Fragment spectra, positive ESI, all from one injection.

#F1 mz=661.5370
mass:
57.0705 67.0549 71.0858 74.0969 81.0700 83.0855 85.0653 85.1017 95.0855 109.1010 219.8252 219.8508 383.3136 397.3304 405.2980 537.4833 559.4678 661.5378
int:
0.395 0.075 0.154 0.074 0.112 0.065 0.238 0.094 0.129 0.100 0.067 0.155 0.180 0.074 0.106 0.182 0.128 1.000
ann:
[C4H9+] [C5H7+] [C5H11+] - [C6H9+] [C6H11+] [C5H9O+] [C6H13+] [C7H11+] [C8H13+] - - [C21H44NaO4+] [C22H46NaO4+] [C23H42NaO4+] - - [C39H74NaO6+ (precursor)]
Best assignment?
Best ion formula, uncertain: C39H74NaO6+. Retention 7.7 min.

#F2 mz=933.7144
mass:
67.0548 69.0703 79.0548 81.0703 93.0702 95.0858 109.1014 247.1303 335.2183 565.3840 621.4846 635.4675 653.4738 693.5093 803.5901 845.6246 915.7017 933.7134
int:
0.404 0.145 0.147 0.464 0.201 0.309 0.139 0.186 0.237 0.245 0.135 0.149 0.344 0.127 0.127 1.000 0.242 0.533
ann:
[C5H7+] [C5H9+] [C6H7+] [C6H9+] [C7H9+] [C7H11+] [C8H13+] [C13H20NaO3+] - - - - - - - - - [C57H98NaO8+ (precursor)]
What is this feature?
Best ion formula, uncertain: C57H98NaO8+. Retention 7.6 min.

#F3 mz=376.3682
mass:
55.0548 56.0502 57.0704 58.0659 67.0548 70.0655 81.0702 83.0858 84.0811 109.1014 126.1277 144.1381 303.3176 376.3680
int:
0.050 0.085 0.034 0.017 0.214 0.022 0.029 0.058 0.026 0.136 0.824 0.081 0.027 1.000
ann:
[C4H7+] [C3H6N+] [C4H9+] - [C5H7+] - - [C6H11+] - [C8H13+] [C8H16N+] - - [C24H46N3+ (precursor)]
Annotation?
Best ion formula, uncertain: C24H46N3+. Retention 7.5 min.
Candidates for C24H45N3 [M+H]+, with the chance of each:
48% 2,4,6-triheptyl-1,3,5-triazine, CCCCCCCc1nc(CCCCCCC)nc(CCCCCCC)n1
52% none of these

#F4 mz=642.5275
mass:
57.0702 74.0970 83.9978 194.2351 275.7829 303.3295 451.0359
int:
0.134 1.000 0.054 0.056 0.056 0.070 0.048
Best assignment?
Ranked ion formulas (unconfirmed): C41H72NO2S+, score 0.52. If right, neutral C41H71NO2S, [M+H]+. If C41H72NO2S+: fragments: 74.0970 C4H12N+, 57.0702 C4H9+. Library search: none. Retention 7.4 min.

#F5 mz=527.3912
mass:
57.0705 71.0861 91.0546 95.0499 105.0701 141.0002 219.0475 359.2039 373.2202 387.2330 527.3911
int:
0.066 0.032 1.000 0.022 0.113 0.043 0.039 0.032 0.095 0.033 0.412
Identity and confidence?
Ranked ion formulas (unconfirmed): C28H56NaO7+, score 0.63; C34H55O2S+, score 0.15. If right, neutral C28H56O7, [M+Na]+. If C28H56NaO7+: fragments: 373.2202 C17H34NaO7+, 105.0701 C8H9+, 91.0546 C7H7+, 57.0705 C4H9+. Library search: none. Retention 7.6 min.

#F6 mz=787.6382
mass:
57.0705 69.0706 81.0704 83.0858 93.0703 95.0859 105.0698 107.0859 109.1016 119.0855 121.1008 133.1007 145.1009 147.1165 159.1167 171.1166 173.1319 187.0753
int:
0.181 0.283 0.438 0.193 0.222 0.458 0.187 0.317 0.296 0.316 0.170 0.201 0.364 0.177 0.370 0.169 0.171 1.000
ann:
[C4H9+] [C5H9+] [C6H9+] [C6H11+] [C7H9+] [C7H11+] [C8H9+] [C8H11+] [C8H13+] [C9H11+] [C9H13+] [C10H13+] [C11H13+] [C11H15+] [C12H15+] [C13H15+] [C13H17+] [C12H11O2+]
Identity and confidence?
Best ion formula, uncertain: C56H83O2+. Retention 7.5 min.

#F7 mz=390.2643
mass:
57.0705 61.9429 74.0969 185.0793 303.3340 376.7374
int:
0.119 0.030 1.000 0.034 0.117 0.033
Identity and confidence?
Fragments with one fitting formula: 74.0969 C4H12N+. Ranked ion formulas (unconfirmed): C23H36NO4+, score 0.25. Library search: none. Retention 7.7 min.

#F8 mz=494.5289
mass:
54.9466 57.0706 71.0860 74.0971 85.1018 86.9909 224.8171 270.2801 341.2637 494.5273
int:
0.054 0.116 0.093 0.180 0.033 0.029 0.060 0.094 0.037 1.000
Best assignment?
Fragments with one fitting formula: 85.1018 C6H13+, 71.0860 C5H11+. No formula scored well. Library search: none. Retention 7.7 min.

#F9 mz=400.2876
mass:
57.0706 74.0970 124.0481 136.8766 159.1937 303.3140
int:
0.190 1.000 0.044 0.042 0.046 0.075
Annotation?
Ranked ion formulas (unconfirmed): C22H42NO3S+, score 0.52. If right, neutral C22H41NO3S, [M+H]+. If C22H42NO3S+: peaks explained: 74.0970 C4H12N+, 57.0706 C4H9+. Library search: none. Retention 7.4 min.

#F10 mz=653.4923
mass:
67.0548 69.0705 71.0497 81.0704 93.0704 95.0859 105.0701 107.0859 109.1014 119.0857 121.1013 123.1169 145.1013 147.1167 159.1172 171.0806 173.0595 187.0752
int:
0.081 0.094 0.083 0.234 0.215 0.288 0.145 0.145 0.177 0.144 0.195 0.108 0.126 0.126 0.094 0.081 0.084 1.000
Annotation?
Ranked ion formulas (unconfirmed): C45H65O3+, score 0.74. If right, neutral C45H64O3, [M+H]+. If C45H65O3+: assigned ions: 187.0752 C12H11O2+, 173.0595 C11H9O2+, 171.0806 C12H11O+, 159.1172 C12H15+, 147.1167 C11H15+, 145.1013 C11H13+, 123.1169 C9H15+, 121.1013 C9H13+, 119.0857 C9H11+, 109.1014 C8H13+, 107.0859 C8H11+, 105.0701 C8H9+, 95.0859 C7H11+, 93.0704 C7H9+, 81.0704 C6H9+, 71.0497 C4H7O+, 69.0705 C5H9+, 67.0548 C5H7+. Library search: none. Retention 7.5 min.

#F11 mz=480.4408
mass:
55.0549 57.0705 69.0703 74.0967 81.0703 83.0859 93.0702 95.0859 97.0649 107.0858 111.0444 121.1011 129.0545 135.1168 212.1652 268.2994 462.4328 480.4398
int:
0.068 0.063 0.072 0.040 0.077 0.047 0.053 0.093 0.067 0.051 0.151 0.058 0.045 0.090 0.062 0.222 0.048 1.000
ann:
[C4H7+] [C4H9+] [C5H9+] [C4H12N+] [C6H9+] [C6H11+] [C7H9+] [C7H11+] [C6H9O+] [C8H11+] [C6H7O2+] [C9H13+] [C6H9O3+] [C10H15+] [C12H22NO2+] [C18H38N+] [C30H56NO2+ (H2O lost)] [C30H58NO3+ (precursor)]
Identity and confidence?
Likely formula C30H57NO3 ([M+H]+, ion C30H58NO3+). Retention 7.5 min.
Candidates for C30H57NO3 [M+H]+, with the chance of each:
10% CCCCCCCCC=CCCCCCCCCNC(=O)CCCCCCCCCCC(=O)O (in silico)
90% none of these

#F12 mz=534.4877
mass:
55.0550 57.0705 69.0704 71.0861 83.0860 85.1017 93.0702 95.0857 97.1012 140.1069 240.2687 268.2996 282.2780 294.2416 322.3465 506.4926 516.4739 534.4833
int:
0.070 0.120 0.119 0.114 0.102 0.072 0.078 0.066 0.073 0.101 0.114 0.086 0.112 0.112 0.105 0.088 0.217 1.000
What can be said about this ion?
Fragments with one fitting formula: 140.1069 C8H14NO+, 97.1012 C7H13+, 95.0857 C7H11+, 93.0702 C7H9+, 85.1017 C6H13+, 83.0860 C6H11+, 71.0861 C5H11+, 69.0704 C5H9+, 57.0705 C4H9+. No formula scored well. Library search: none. Retention 7.5 min.

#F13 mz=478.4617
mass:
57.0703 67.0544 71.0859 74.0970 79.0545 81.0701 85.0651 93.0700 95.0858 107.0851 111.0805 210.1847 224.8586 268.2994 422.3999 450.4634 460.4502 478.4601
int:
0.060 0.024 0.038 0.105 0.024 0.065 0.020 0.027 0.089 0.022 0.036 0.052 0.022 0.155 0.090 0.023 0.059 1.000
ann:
[C4H9+] [C5H7+] [C5H11+] [C4H12N+] [C6H7+] [C6H9+] [C5H9O+] [C7H9+] [C7H11+] [C8H11+] [C7H11O+] [C13H24NO+] - - [C27H52NO2+ (C4H8 lost)] - - [C31H60NO2+ (precursor)]
Annotation?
Best ion formula, uncertain: C31H60NO2+. Retention 7.6 min.

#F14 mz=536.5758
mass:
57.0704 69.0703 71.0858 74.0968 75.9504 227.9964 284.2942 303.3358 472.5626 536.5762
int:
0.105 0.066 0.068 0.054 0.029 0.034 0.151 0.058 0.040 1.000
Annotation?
Likely formula C36H73NO ([M+H]+, ion C36H74NO+). Retention 7.6 min.

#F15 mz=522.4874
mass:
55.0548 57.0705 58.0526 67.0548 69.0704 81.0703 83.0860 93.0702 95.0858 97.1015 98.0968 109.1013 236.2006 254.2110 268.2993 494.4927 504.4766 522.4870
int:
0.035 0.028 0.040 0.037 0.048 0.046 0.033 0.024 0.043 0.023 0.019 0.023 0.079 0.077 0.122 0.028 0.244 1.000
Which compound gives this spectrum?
Fragments with one fitting formula: 109.1013 C8H13+, 98.0968 C6H12N+, 97.1015 C7H13+, 95.0858 C7H11+, 93.0702 C7H9+, 83.0860 C6H11+, 81.0703 C6H9+, 69.0704 C5H9+, 67.0548 C5H7+. No formula scored well. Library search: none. Retention 7.8 min.

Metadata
Source: Streptomyces sp.
Instrument: Q Exactive HF
Study: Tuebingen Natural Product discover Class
Keywords: Natural compounds, Streptomyces
